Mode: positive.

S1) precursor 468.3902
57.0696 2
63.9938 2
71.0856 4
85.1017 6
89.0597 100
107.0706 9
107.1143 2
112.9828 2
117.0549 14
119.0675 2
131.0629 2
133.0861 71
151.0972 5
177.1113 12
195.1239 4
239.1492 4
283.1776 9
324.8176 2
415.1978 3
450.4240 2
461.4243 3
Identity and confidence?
Ion C24H54NO7+, likely [M+NH4]+ of C24H50O7; structure open. Confidence 0.81. RT = 19.1 min.
Assigned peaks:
- m/z 71.0856 C5H11+
- m/z 85.1017 C6H13+
- m/z 107.0706 C4H11O3+
- m/z 117.0549 C5H9O3+
- m/z 151.0972 C6H15O4+
Ranked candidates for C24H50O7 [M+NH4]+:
- Hexaethylene glycol monododecyl ether, CCCCCCCCCCCCOCCOCCOCCOCCOCCOCCO 0.38
- CCCCCCCCCCC(C)OCCOCCOCCOCCOCCOCCO (in silico) 0.05
- other 0.57

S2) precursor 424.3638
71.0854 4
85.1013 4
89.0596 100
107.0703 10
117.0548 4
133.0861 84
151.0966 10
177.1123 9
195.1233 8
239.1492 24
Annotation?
[M+NH4]+ of C22H46O6; probably Laureth-5, CCCCCCCCCCCCOCCOCCOCCOCCOCCO or a near isomer. Likely class: Organooxygen compounds. Confidence 0.79. RT = 19.2 min.
Assigned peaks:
- m/z 71.0854 C5H11+
- m/z 85.1013 C6H13+
- m/z 107.0703 C4H11O3+
- m/z 117.0548 C5H9O3+
- m/z 151.0966 C6H15O4+
- m/z 195.1233 C8H19O5+
- m/z 239.1492 C10H23O6+ (loss of C12H27N)
Ranked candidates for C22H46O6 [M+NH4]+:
- Laureth-5, CCCCCCCCCCCCOCCOCCOCCOCCOCCO 0.79
- other 0.21

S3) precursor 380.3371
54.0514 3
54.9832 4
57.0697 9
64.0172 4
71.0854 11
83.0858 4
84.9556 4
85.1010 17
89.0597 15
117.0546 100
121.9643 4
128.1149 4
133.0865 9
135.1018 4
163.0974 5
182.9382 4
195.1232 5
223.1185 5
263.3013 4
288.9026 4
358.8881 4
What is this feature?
Tentative composition C20H46NO5+. Confidence 0.66. RT = 19.2 min.
Assigned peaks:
- m/z 57.0697 C4H9+
- m/z 71.0854 C5H11+
- m/z 85.1010 C6H13+
- m/z 117.0546 C5H9O3+
- m/z 163.0974 C7H15O4+
- m/z 195.1232 C8H19O5+ (loss of C12H27N)

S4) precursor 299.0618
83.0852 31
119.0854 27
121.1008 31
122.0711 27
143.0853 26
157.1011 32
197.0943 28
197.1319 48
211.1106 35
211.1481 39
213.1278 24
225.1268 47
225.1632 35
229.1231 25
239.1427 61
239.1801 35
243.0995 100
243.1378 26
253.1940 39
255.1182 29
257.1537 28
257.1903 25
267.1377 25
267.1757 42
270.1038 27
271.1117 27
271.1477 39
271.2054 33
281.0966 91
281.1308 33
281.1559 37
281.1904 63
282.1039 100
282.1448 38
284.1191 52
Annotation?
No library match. Formula: undetermined. Small ions: 119.0854 C9H11+, 83.0852 C6H11+. RT = 19.2 min

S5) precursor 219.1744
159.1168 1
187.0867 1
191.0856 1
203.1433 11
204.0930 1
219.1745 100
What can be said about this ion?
Ion C15H23O+, likely [M+H]+ of C15H22O; structure open. Confidence 0.72. RT = 19.2 min.
Assigned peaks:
- m/z 159.1168 C12H15+ (loss of C3H8O)
- m/z 203.1433 C14H19O+ (loss of CH4)
- m/z 219.1745 precursor
Ranked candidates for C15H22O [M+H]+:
- 2,2,3,4,5,6,7-heptamethyl-4H-1-benzofuran, CC1=C2OC(C)(C)C(C)=C2C(C)C(C)=C1C 0.28
- other 0.72

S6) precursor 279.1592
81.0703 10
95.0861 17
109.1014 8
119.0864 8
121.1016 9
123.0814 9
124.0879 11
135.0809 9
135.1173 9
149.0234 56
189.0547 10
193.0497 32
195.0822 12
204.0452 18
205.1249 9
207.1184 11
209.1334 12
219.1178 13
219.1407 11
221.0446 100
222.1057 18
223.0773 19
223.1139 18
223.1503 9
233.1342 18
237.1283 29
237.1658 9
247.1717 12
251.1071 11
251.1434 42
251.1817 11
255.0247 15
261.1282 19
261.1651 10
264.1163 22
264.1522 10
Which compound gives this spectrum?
Tentative composition C16H23O4+. RT = 19.3 min

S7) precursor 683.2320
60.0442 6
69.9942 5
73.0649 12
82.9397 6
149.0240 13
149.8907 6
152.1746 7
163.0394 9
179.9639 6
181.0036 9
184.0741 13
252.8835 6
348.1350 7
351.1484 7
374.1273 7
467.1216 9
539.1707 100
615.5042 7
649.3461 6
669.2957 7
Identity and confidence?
Tentative composition C33H40NaO14+. A better scan would help confirm this. Confidence 0.75. RT = 19.3 min.
Assigned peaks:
- m/z 73.0649 C4H9O+
- m/z 149.0240 C8H5O3+
- m/z 163.0394 C9H7O3+
- m/z 184.0741 C9H12O4+•
- m/z 539.1707 C32H27O8+ (loss of CH13NaO6)

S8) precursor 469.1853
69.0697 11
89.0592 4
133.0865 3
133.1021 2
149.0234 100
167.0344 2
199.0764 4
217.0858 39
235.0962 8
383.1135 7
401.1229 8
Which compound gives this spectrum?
Tentative composition C26H29O8+. Confidence 0.58. RT = 19.3 min.
Assigned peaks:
- m/z 69.0697 C5H9+
- m/z 89.0592 C4H9O2+
- m/z 149.0234 C8H5O3+
- m/z 217.0858 C13H13O3+
- m/z 235.0962 C13H15O4+
- m/z 383.1135 C21H19O7+ (loss of C5H10O)
- m/z 401.1229 C21H21O8+ (loss of C5H8)

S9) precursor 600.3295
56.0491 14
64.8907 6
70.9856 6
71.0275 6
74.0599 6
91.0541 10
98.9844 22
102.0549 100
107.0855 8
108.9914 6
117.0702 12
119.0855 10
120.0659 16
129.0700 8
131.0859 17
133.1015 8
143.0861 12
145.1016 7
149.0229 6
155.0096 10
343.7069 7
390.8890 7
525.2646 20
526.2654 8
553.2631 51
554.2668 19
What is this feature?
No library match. Formula: undetermined. Small ions: 145.1016 C11H13+, 143.0861 C11H11+, 133.1015 C10H13+, 131.0859 C10H11+, 129.0700 C10H9+, 120.0659 C4H10NO3+, 119.0855 C9H11+, 117.0702 C9H9+, 107.0855 C8H11+, 102.0549 C4H8NO2+, 91.0541 C7H7+, 74.0599 C3H8NO+, 56.0491 C3H6N+. RT = 19.4 min

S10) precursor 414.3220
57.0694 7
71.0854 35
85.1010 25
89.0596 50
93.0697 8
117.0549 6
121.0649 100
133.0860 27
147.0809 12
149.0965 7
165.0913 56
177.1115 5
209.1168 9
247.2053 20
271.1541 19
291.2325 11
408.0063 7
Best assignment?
[M+NH4]+ of C23H40O5; a weak lead is nonoxynol 4, CCCCCCCCCc1ccc(OCCOCCOCCOCCO)cc1 or something close to it. Confidence 0.51. RT = 19.5 min.
Assigned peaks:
- m/z 57.0694 C4H9+
- m/z 71.0854 C5H11+
- m/z 85.1010 C6H13+
- m/z 93.0697 C7H9+
- m/z 117.0549 C5H9O3+
- m/z 121.0649 C8H9O+
- m/z 147.0809 C10H11O+
- m/z 149.0965 C10H13O+
- m/z 165.0913 C10H13O2+
- m/z 209.1168 C12H17O3+
- m/z 271.1541 C14H23O5+ (loss of C9H21N)
Ranked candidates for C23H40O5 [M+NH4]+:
- CCCCCCC(C)(C)c1ccc(OCCOCCOCCOCCO)cc1 0.30
- nonoxynol 4, CCCCCCCCCc1ccc(OCCOCCOCCOCCO)cc1 0.15
- other 0.55

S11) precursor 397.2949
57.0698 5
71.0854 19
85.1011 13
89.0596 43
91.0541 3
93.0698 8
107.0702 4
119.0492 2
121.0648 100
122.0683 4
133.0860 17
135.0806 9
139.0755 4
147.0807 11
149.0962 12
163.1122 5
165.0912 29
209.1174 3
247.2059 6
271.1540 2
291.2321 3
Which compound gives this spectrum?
[M+H]+ of C23H40O5; a weak lead is nonoxynol 4, CCCCCCCCCc1ccc(OCCOCCOCCOCCO)cc1 or something close to it. Confidence 0.51. RT = 19.6 min.
Assigned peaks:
- m/z 57.0698 C4H9+
- m/z 71.0854 C5H11+
- m/z 85.1011 C6H13+
- m/z 93.0698 C7H9+
- m/z 121.0648 C8H9O+
- m/z 135.0806 C9H11O+
- m/z 139.0755 C8H11O2+
- m/z 147.0807 C10H11O+
- m/z 149.0962 C10H13O+
- m/z 163.1122 C11H15O+
- m/z 165.0912 C10H13O2+
- m/z 247.2059 C17H27O+ (loss of C6H14O4)
Ranked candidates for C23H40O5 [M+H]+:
- CCCCCCC(C)(C)c1ccc(OCCOCCOCCOCCO)cc1 0.17
- nonoxynol 4, CCCCCCCCCc1ccc(OCCOCCOCCOCCO)cc1 0.15
- other 0.68

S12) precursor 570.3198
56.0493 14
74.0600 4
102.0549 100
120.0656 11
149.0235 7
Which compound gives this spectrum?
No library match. Ranked ion formulas (unconfirmed): C29H49NO8P+ (score 0.40, explains 100%). Small ions: 120.0656 C4H10NO3+, 102.0549 C4H8NO2+, 56.0493 C3H6N+. RT = 19.7 min

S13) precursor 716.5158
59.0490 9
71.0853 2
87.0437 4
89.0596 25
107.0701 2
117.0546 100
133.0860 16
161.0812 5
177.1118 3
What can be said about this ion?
[M+NH4]+ of C35H70O13; a weak lead is CCCCCCCCCCCCOCCOCCOCCOCCOCCOCCOCCOCCOCCOCCOCC(=O)OC or something close to it. Likely class: Carboxylic acids and derivatives. Confidence 0.64. RT = 19.8 min.
Assigned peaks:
- m/z 59.0490 C3H7O+
- m/z 89.0596 C4H9O2+
- m/z 117.0546 C5H9O3+
- m/z 133.0860 C6H13O3+
- m/z 161.0812 C7H13O4+
Ranked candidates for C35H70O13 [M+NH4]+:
- CCCCCCCCCCCCOCCOCCOCCOCCOCCOCCOCCOCCOCCOCCOCC(=O)OC 0.64
- other 0.36

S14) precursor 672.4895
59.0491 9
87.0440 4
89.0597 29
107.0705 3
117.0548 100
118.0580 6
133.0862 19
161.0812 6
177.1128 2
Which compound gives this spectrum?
[M+NH4]+ of C33H66O12; a weak lead is CCCCCCCCCCCCOCCOCCOCCOCCOCCOCCOCCOCCOCCOCC(=O)OC or something close to it. Likely class: Carboxylic acids and derivatives. Confidence 0.69. RT = 19.9 min.
Assigned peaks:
- m/z 59.0491 C3H7O+
- m/z 87.0440 C4H7O2+
- m/z 89.0597 C4H9O2+
- m/z 117.0548 C5H9O3+
- m/z 133.0862 C6H13O3+
- m/z 161.0812 C7H13O4+
Ranked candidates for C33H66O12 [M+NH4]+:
- CCCCCCCCCCCCOCCOCCOCCOCCOCCOCCOCCOCCOCCOCC(=O)OC 0.69
- other 0.31

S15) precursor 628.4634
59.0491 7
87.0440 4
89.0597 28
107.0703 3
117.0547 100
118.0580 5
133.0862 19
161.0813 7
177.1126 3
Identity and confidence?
[M+NH4]+ of C31H62O11; a weak lead is CCCCCCCCCCCCOCCOCCOCCOCCOCCOCCOCCOCCOCC(=O)OC or something close to it. Confidence 0.67. RT = 19.9 min.
Assigned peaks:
- m/z 59.0491 C3H7O+
- m/z 89.0597 C4H9O2+
- m/z 117.0547 C5H9O3+
- m/z 133.0862 C6H13O3+
- m/z 161.0813 C7H13O4+
Ranked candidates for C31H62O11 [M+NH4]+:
- CCCCCCCCCCCCOCCOCCOCCOCCOCCOCCOCCOCCOCC(=O)OC 0.67
- other 0.33

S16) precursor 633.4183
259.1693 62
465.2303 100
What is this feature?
[M+Na]+ of C31H62O11; a weak lead is CCCCCCCCCCCCOCCOCCOCCOCCOCCOCCOCCOCCOCC(=O)OC or something close to it. Likely class: Carboxylic acids and derivatives. This ion alone may not settle the call. Confidence 0.61. RT = 20.0 min.
Assigned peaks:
- m/z 259.1693 C17H23O2+
- m/z 465.2303 C19H38NaO11+ (loss of C12H24)

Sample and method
Source given for the study: environmental samples
Instrument: Q Exactive
Preparation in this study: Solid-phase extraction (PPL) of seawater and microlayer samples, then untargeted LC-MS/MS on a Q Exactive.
Material: total organic matter
Setting: seaspray mesocosm
Extract: solid-phase extraction (PPL)
Study: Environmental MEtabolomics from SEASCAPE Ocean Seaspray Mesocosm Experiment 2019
